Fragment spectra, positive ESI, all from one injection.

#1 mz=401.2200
mz 81.0701, height 323, ann C6H9+
mz 83.0857, height 999, ann C6H11+
mz 97.1013, height 581, ann C7H13+
mz 107.0858, height 358, ann C8H11+
mz 111.0805, height 497, ann C7H11O+
mz 125.0962, height 800, ann C8H13O+
mz 175.0968, height 521, ann C8H15O4+
mz 189.1122, height 502, ann C9H17O4+
mz 227.1279, height 356, ann C12H19O4+
mz 401.2189, height 423, ann C20H33O8+ (precursor)
Annotation?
Tentative composition C20H33O8+. (p = 0.70). Observed at 3.0 min.

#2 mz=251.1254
mz 81.0701, height 73, ann C6H9+
mz 95.0856, height 105, ann C7H11+
mz 99.0441, height 67, ann C5H7O2+
mz 104.1069, height 132
mz 105.0700, height 71, ann C8H9+
mz 123.0803, height 68, ann C8H11O+
mz 182.1540, height 150
mz 229.0749, height 82
mz 247.0852, height 145
mz 251.1253, height 999, ann C12H20NaO4+ (precursor)
What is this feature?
Ion C12H20NaO4+, likely [M+Na]+ of C12H20O4; structure open. A better scan would help confirm this. (p = 0.80). Observed at 2.8 min.

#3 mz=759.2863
mz 227.1180, height 62, ann C14H15N2O+
mz 253.1335, height 56, ann C16H17N2O+
mz 279.1117, height 92, ann C17H15N2O2+
mz 297.1227, height 999, ann C17H17N2O3+
mz 298.1259, height 169
mz 299.1383, height 107, ann C17H19N2O3+
mz 339.1344, height 127, ann C19H19N2O4+
mz 473.1555, height 61, ann C23H25N2O9+
mz 583.2555, height 212, ann C33H35N4O6+
mz 584.2594, height 62
Identity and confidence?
Ion C39H43N4O12+, likely [M+H]+ of C39H42N4O12; structure open. Class: Tetrapyrroles and derivatives. (p = 0.88). Observed at 2.9 min.

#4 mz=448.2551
mz 81.0701, height 168, ann C6H9+
mz 97.1012, height 188, ann C7H13+
mz 123.0804, height 508, ann C8H11O+
mz 125.0961, height 359, ann C8H13O+
mz 187.0964, height 172, ann C9H15O4+
mz 189.1122, height 318, ann C9H17O4+
mz 227.1278, height 999, ann C12H19O4+
mz 243.1225, height 289, ann C12H19O5+
mz 245.1380, height 402, ann C12H21O5+
mz 413.2169, height 477, ann C21H33O8+ (loss of H2O + NH3)
Annotation?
Tentative composition C21H38NO9+. Observed at 2.9 min.

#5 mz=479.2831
mz 81.0701, height 831, ann C6H9+
mz 95.0856, height 249, ann C7H11+
mz 99.0805, height 708, ann C6H11O+
mz 109.1012, height 407, ann C8H13+
mz 127.1118, height 285, ann C8H15O+
mz 133.1012, height 421, ann C10H13+
mz 145.1013, height 311, ann C11H13+
mz 159.1170, height 259, ann C12H15+
mz 253.1949, height 315, ann C19H25+
mz 479.2826, height 999, ann C27H43O5S+ (precursor)
What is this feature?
Tentative composition C27H43O5S+. (p = 0.56). Observed at 2.8 min.

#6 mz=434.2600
mz 67.0546, height 390, ann C5H7+
mz 81.0701, height 564, ann C6H9+
mz 93.0699, height 292, ann C7H9+
mz 95.0856, height 330, ann C7H11+
mz 109.1012, height 290, ann C8H13+
mz 173.1177, height 441, ann C9H17O3+
mz 277.2161, height 569, ann C18H29O2+
mz 295.2262, height 999, ann C18H31O3+
mz 398.2361, height 259, ann C21H36NO4S+ (loss of 2 H2O)
mz 416.2463, height 355, ann C21H38NO5S+ (loss of H2O)
Which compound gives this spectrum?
Ion C21H40NO6S+, likely [M+H]+ of C21H39NO6S; structure open. (p = 0.78). Observed at 2.9 min.

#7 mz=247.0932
mz 67.0546, height 171, ann C5H7+
mz 81.0701, height 266, ann C6H9+
mz 109.0650, height 115, ann C7H9O+
mz 109.1012, height 297, ann C8H13+
mz 121.1010, height 138, ann C9H13+
mz 124.0869, height 999
mz 137.0598, height 391, ann C8H9O2+
mz 147.1168, height 180
mz 229.1431, height 518
mz 247.0939, height 963, ann C12H16NaO4+ (precursor)
What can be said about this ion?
Ion C12H16NaO4+, likely [M+Na]+ of C12H16O4; structure open. (p = 0.75). Observed at 2.8 min.

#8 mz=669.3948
mz 84.0445, height 197, ann C4H6NO+
mz 126.0550, height 839, ann C6H8NO2+
mz 127.0585, height 43
mz 138.0550, height 203, ann C7H8NO2+
mz 168.0656, height 78, ann C8H10NO3+
mz 186.0762, height 74, ann C8H12NO4+
mz 204.0868, height 999, ann C8H14NO5+
mz 205.0901, height 74
What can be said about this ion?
Tentative composition C34H57N2O11+. (p = 0.65). Observed at 2.9 min.
Structure candidates for C34H56N2O11 [M+H]+, most likely first: CC(=O)NC1C(OC2CCC3(C)C(C2)CC(O)C2C3CC(O)C3(C)C(C(C)CCC(=O)NCC(=O)O)CCC23)OC(CO)C(O)C1O, p=0.16; not listed, p=0.84

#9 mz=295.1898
mz 95.0855, height 115, ann C7H11+
mz 121.1012, height 123, ann C9H13+
mz 125.0597, height 247, ann C7H9O2+
mz 127.1117, height 195, ann C8H15O+
mz 163.1118, height 135, ann C11H15O+
mz 181.1223, height 118, ann C11H17O2+
mz 191.1066, height 143, ann C12H15O2+
mz 209.1172, height 999, ann C12H17O3+ (loss of C5H10O)
mz 210.1207, height 138
mz 295.1888, height 126, ann C17H27O4+ (precursor)
What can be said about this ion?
Ion C17H27O4+, likely [M+H]+ of C17H26O4; structure open. (p = 0.87). Observed at 2.8 min.

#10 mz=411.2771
mz 81.0701, height 633, ann C6H9+
mz 93.0699, height 643, ann C7H9+
mz 95.0856, height 551, ann C7H11+
mz 107.0855, height 999, ann C8H11+
mz 109.1012, height 587, ann C8H13+
mz 123.0805, height 520, ann C8H11O+
mz 125.0962, height 921, ann C8H13O+
mz 149.0963, height 902, ann C10H13O+
mz 163.0753, height 546, ann C10H11O2+
mz 369.1953, height 970
What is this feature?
Tentative composition C23H39O6+. A better scan would help confirm this. (p = 0.67). Observed at 2.9 min.

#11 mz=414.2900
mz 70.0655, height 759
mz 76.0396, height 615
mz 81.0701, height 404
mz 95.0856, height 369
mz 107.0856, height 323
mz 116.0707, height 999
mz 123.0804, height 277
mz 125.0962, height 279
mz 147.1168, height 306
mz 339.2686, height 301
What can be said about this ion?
By mass alone: 147.1168 C11H15+, 116.0707 C5H10NO2+, 107.0856 C8H11+, 95.0856 C7H11+, 81.0701 C6H9+, 76.0396 C2H6NO2+, 70.0655 C4H8N+. No confident formula. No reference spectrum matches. Observed at 2.9 min.

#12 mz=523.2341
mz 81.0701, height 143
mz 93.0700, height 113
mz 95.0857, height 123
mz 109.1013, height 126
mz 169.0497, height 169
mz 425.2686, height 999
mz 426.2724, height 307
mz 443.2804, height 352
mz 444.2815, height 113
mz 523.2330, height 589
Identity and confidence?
By mass alone: 109.1013 C8H13+, 95.0857 C7H11+, 93.0700 C7H9+, 81.0701 C6H9+. No confident formula. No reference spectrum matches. Observed at 2.9 min.

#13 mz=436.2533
mz 83.0857, height 484, ann C6H11+
mz 97.1012, height 343, ann C7H13+
mz 125.0961, height 535, ann C8H13O+
mz 175.0966, height 506, ann C8H15O4+
mz 189.1121, height 577, ann C9H17O4+
mz 213.1120, height 853, ann C11H17O4+
mz 227.1278, height 999, ann C12H19O4+
mz 231.1227, height 833, ann C11H19O5+
mz 245.1381, height 876, ann C12H21O5+
mz 401.2170, height 738, ann C20H33O8+ (loss of H2O + NH3)
Which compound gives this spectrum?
Tentative composition C20H38NO9+. Observed at 2.9 min.

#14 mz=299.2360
mz 81.0701, height 237, ann C6H9+
mz 85.0649, height 291, ann C5H9O+
mz 86.0602, height 290
mz 95.0856, height 252, ann C7H11+
mz 123.1168, height 426, ann C9H15+
mz 147.1168, height 284, ann C11H15+
mz 271.1439, height 306
mz 281.2260, height 942, ann C21H29+ (loss of H2O)
mz 282.2289, height 226
mz 299.2362, height 999, ann C21H31O+ (precursor)
Which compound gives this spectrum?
Tentatively pregnenolone, CC(=O)C1CCC2C3CC=C4CC(O)CCC4(C)C3CCC12C (C21H32O2, [M+H-H2O]+). Class: Steroids and steroid derivatives. (p = 0.67). Observed at 2.9 min.
Structure candidates, most likely first: pregnenolone, CC(=O)C1CCC2C3CC=C4CC(O)CCC4(C)C3CCC12C as [M+H-H2O]+, p=0.67; CC(=O)C1CCC2C3C=CC4=CCCCC4(C)C3CCC12C as [M+H]+, p=0.16; not listed, p=0.17

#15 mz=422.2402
mz 83.0857, height 402, ann C6H11+
mz 125.0961, height 458, ann C8H13O+
mz 143.0703, height 398, ann C7H11O3+
mz 213.1121, height 685, ann C11H17O4+
mz 217.1071, height 467, ann C10H17O5+
mz 227.1279, height 999, ann C12H19O4+
mz 229.1434, height 799, ann C12H21O4+
mz 245.1382, height 567, ann C12H21O5+
mz 269.1745, height 634, ann C15H25O4+
mz 387.2014, height 769, ann C19H31O8+ (loss of H2O + NH3)
Annotation?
Tentative composition C19H36NO9+. Observed at 2.8 min.

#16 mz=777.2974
mz 241.1335, height 328, ann C15H17N2O+
mz 243.1128, height 105, ann C14H15N2O2+
mz 285.1229, height 218, ann C16H17N2O3+
mz 299.1384, height 999, ann C17H19N2O3+
mz 300.1422, height 182
mz 301.1537, height 72, ann C17H21N2O3+
mz 303.1334, height 154, ann C16H19N2O4+
mz 457.1602, height 50, ann C23H25N2O8+
mz 475.1712, height 434, ann C23H27N2O9+
mz 476.1744, height 105
Annotation?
Ion C39H45N4O13+, likely [M+H]+ of C39H44N4O13; structure open. Class: Tetrapyrroles and derivatives. (p = 0.76). Observed at 2.8 min.

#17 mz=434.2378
mz 81.0701, height 234, ann C6H9+
mz 83.0857, height 241, ann C6H11+
mz 95.0855, height 254, ann C7H11+
mz 123.0803, height 431, ann C8H11O+
mz 125.0961, height 201, ann C8H13O+
mz 175.0968, height 235, ann C8H15O4+
mz 213.1120, height 999, ann C11H17O4+
mz 227.1278, height 223, ann C12H19O4+
mz 231.1226, height 232, ann C11H19O5+
mz 399.2012, height 536, ann C20H31O8+ (loss of H2O + NH3)
Best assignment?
Tentative composition C20H36NO9+. (p = 0.62). Observed at 2.8 min.

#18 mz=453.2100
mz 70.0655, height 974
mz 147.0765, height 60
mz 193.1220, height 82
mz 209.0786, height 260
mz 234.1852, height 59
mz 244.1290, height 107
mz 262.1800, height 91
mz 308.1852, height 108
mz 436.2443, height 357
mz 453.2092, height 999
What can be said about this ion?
By mass alone: 147.0765 C5H11N2O3+, 70.0655 C4H8N+. No confident formula. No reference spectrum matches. Observed at 2.9 min.

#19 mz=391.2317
mz 71.0859, height 191, ann C5H11+
mz 83.0857, height 435, ann C6H11+
mz 97.1012, height 262, ann C7H13+
mz 111.0805, height 251, ann C7H11O+
mz 125.0961, height 342, ann C8H13O+
mz 149.0235, height 999, ann C8H5O3+
mz 175.0968, height 223, ann C8H15O4+
mz 189.1123, height 232, ann C9H17O4+
mz 245.1380, height 280, ann C12H21O5+
mz 373.2227, height 374, ann C19H33O7+ (loss of H2O)
Which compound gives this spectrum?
Tentative composition C19H35O8+. Observed at 2.8 min.

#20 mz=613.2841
mz 126.0220, height 999, ann C2H8NO3S+
mz 159.1170, height 135, ann C12H15+
mz 191.0705, height 100, ann C11H11O3+
mz 208.0639, height 166, ann C7H14NO4S+
mz 319.2422, height 123
mz 337.2523, height 268
mz 462.2674, height 464, ann C22H40NO9+
mz 463.2704, height 128
mz 480.2779, height 511, ann C22H42NO10+
mz 481.2811, height 174
What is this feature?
[M+NH4]+ of C26H45NO10S2; a weak lead is 3-Sulfocholyltaurine, CC(CCC(=O)NCCS(=O)(=O)O)C1CCC2C3C(O)CC4CC(OS(=O)(=O)O)CCC4(C)C3CC(O)C12C or something close to it. Class: Steroids and steroid derivatives. (p = 0.52). Observed at 2.9 min.
Structure candidates for C26H45NO10S2 [M+NH4]+, most likely first: 3-Sulfocholyltaurine, CC(CCC(=O)NCCS(=O)(=O)O)C1CCC2C3C(O)CC4CC(OS(=O)(=O)O)CCC4(C)C3CC(O)C12C, p=0.22; CC(CCC(=O)NCCS(=O)(=O)O)C1CCC2C3C(OS(=O)(=O)O)CC4CC(O)CCC4(C)C3CC(O)C12C, p=0.16; not listed, p=0.62

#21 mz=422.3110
mz 67.0546, height 164, ann C5H7+
mz 70.0655, height 307
mz 81.0701, height 157, ann C6H9+
mz 109.1012, height 315, ann C8H13+
mz 112.0870, height 158
mz 155.1067, height 144, ann C9H15O2+
mz 173.1174, height 314, ann C9H17O3+
mz 229.1435, height 999, ann C12H21O4+
mz 230.1467, height 128
mz 269.1744, height 227
Which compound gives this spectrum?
Tentative composition C21H44NO7+. Another ion of the same compound would help confirm this. (p = 0.80). Observed at 2.8 min.

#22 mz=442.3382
mz 57.0340, height 70, ann C3H5O+
mz 59.0496, height 999, ann C3H7O+
mz 70.0655, height 52
mz 117.0910, height 392, ann C6H13O2+
mz 175.1330, height 144, ann C9H19O3+
Annotation?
[M+NH4]+ of C21H44O8, probably PPG (7), CC(O)COC(C)COC(C)COC(C)COC(C)COC(C)COC(C)CO. Class: Organooxygen compounds. (p = 0.85). Observed at 2.9 min.
Structure candidates for C21H44O8 [M+NH4]+, most likely first: PPG (7), CC(O)COC(C)COC(C)COC(C)COC(C)COC(C)COC(C)CO, p=0.85; CC(O)COCC(C)OCC(C)OCC(C)OCC(C)OCC(C)OCC(C)O, p=0.03; not listed, p=0.12

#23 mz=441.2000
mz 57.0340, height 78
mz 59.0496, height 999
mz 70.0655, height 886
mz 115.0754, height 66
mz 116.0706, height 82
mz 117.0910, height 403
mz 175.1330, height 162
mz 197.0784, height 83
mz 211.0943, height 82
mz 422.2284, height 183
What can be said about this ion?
By mass alone: 116.0706 C5H10NO2+, 70.0655 C4H8N+, 59.0496 C3H7O+, 57.0340 C3H5O+. No confident formula. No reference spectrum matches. Observed at 2.9 min.

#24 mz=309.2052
mz 97.1012, height 531, ann C7H13+
mz 107.0855, height 291, ann C8H11+
mz 125.0961, height 908, ann C8H13O+
mz 135.0804, height 262, ann C9H11O+
mz 153.0910, height 289, ann C9H13O2+
mz 189.1121, height 376, ann C9H17O4+
mz 217.1436, height 705, ann C11H21O4+ (loss of C7H8)
mz 227.1279, height 280, ann C12H19O4+ (loss of C6H10)
mz 273.1689, height 999
mz 274.1722, height 241
What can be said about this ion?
Tentative composition C18H29O4+. (p = 0.65). Observed at 2.9 min.

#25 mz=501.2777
mz 70.0655, height 126, ann C4H8N+
mz 81.0337, height 165, ann C5H5O+
mz 95.0492, height 123, ann C6H7O+
mz 275.2118, height 158, ann C17H27N2O+
mz 293.2221, height 363, ann C17H29N2O2+
mz 371.2330, height 237, ann C22H31N2O3+
mz 417.2386, height 999, ann C23H33N2O5+ (loss of CH8O4)
mz 418.2424, height 247
mz 447.2477, height 120, ann C24H35N2O6+ (loss of 3 H2O)
mz 483.2695, height 241, ann C24H39N2O8+ (loss of H2O)
Identity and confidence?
Tentative composition C24H41N2O9+. (p = 0.63). Observed at 2.8 min.

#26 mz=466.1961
mz 81.0702, height 120, ann C6H9+
mz 95.0855, height 103, ann C7H11+
mz 121.0648, height 108, ann C8H9O+
mz 163.0868, height 168, ann C9H11N2O+
mz 251.1250, height 250, ann C9H19N2O6+
mz 285.1230, height 215, ann C16H17N2O3+
mz 304.1167, height 231, ann C16H18NO5+
mz 369.2422, height 186
mz 406.1771, height 189, ann C23H24N3O4+ (loss of C2H4O2)
mz 466.1966, height 999, ann C25H28N3O6+ (precursor)
Which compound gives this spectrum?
Ion C25H28N3O6+, likely [M+H]+ of C25H27N3O6; structure open. Class: Tetrapyrroles and derivatives. A better scan would help confirm this. (p = 0.85). Observed at 2.9 min.
Structure candidates for C25H27N3O6 [M+H]+, most likely first: Uroerythrin, C=CC1=C(C)C(=O)N=C1C=c1[nH]c(=Cc2[nH]c(O)c(C)c2CCC(=O)O)c(CCC(=O)O)c1C, p=0.24; C=CC1=C(C)C(=Cc2[nH]c(C=C3NC(=O)C(C)=C3CCC(=O)O)c(CCC(=O)O)c2C)NC1=O, p=0.20; not listed, p=0.56

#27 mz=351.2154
mz 95.0856, height 97, ann C7H11+
mz 130.1227, height 214
mz 183.1018, height 100, ann C10H15O3+
mz 209.1171, height 126, ann C12H17O3+
mz 291.1208, height 85
mz 293.1741, height 188, ann C17H25O4+ (loss of C3H6O)
mz 316.1903, height 117
mz 333.2050, height 95, ann C20H29O4+ (loss of H2O)
mz 334.2017, height 161
mz 351.2145, height 999, ann C20H31O5+ (precursor)
Best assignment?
Tentative composition C20H31O5+. (p = 0.61). Observed at 2.8 min.

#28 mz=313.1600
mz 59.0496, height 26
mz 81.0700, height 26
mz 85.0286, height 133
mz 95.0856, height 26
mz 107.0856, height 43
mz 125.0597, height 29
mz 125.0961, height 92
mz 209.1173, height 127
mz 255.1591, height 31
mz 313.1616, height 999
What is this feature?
By mass alone: 107.0856 C8H11+, 95.0856 C7H11+, 85.0286 C4H5O2+, 81.0700 C6H9+, 59.0496 C3H7O+. No confident formula. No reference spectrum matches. Observed at 2.8 min.

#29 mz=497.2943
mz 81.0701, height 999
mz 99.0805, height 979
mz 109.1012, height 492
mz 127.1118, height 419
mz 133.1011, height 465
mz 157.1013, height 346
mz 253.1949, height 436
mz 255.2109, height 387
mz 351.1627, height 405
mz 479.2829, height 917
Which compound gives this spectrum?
Neutral losses: H2O to 479.2829. By mass alone: 157.1013 C12H13+, 133.1011 C10H13+, 109.1012 C8H13+, 81.0701 C6H9+. Ranked ion formulas (unconfirmed): C28H41N4O2S+ (95% of fragment height). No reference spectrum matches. Observed at 2.9 min.

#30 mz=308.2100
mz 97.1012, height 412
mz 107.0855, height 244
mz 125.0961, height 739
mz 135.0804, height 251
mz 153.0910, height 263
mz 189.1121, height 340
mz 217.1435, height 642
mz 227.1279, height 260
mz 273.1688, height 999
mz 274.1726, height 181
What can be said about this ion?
By mass alone: 107.0855 C8H11+, 97.1012 C7H13+. No confident formula. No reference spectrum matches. Observed at 2.9 min.

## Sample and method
Source: Homo sapiens
Acquired on: Q Exactive
Time: day 9
Method: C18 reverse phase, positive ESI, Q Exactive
Material: feces
Extract: ethanol-water (9:1)
Tags: SEED, untargeted metabolomics, fecal
